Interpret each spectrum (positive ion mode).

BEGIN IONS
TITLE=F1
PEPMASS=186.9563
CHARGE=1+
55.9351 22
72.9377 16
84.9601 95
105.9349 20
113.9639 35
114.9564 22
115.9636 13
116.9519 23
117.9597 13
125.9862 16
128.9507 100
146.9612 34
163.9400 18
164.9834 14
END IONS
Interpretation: Likely inorganic or metal-containing ion. RT = 441 s

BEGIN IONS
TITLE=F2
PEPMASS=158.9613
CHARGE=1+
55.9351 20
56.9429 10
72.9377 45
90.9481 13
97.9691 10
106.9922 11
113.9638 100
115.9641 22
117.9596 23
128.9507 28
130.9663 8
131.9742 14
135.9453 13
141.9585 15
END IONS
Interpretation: Likely inorganic or metal-containing ion. RT = 442 s

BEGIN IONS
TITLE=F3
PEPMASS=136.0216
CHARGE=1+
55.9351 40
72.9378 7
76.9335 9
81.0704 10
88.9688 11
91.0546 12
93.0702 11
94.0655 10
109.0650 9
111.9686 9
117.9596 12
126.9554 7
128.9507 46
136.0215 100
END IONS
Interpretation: Likely inorganic or metal-containing ion. A better scan would help confirm this. RT = 444 s

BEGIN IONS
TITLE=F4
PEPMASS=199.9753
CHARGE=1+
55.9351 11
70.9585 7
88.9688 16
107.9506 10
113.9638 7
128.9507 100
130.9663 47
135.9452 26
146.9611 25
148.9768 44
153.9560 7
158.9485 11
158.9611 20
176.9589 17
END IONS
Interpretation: Likely inorganic or metal-containing ion. RT = 445 s

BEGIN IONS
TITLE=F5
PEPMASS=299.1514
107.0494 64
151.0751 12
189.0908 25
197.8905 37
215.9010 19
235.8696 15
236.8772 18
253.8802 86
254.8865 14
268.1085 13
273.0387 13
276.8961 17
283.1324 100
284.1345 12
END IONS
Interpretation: Low-mass fragments fit 107.0494 C7H7O+. No confident formula. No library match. RT = 447 s

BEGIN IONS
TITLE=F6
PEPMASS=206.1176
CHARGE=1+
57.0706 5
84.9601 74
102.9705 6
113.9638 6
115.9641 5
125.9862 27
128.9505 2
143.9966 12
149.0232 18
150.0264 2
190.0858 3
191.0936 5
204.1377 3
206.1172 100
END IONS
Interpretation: Likely calcium adduct ion: CaC6H20N3O2+. RT = 447 s

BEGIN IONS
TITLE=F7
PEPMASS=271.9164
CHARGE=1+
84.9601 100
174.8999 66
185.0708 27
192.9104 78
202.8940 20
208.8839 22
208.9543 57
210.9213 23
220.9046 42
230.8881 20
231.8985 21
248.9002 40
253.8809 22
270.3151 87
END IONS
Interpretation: Likely inorganic or metal-containing ion. RT = 447 s

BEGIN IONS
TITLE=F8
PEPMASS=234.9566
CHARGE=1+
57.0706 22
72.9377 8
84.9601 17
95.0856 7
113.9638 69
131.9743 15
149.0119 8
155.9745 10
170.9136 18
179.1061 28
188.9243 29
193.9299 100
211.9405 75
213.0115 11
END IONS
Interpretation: Likely inorganic or metal-containing ion. RT = 449 s

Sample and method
Organism or sample type: Nelumbo nucifera
Instrument: Q Exactive
Study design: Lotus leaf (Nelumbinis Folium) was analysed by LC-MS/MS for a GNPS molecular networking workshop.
Material: leaf
Method: Q Exactive
Data set: Workshop molecular network
Accession: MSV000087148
